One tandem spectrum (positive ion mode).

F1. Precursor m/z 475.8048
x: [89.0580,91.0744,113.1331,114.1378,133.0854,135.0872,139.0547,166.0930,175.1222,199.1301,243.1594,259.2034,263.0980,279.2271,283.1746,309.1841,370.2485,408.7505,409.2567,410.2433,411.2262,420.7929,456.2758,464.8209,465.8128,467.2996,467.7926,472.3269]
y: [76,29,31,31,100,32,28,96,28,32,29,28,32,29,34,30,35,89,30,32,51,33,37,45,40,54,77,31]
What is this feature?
Fragments with one fitting formula: 113.1331 C8H17+, 91.0744 C4H11O2+, 89.0580 C4H9O2+. Possible markers: 89.0580 (polyethylene glycol unit). RT 578 s.

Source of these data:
Organism or sample type: Citrus sinensis
Mass spectrometer: maXis 4G
Extract: ethanol (100%)
Material: leaf
Dataset: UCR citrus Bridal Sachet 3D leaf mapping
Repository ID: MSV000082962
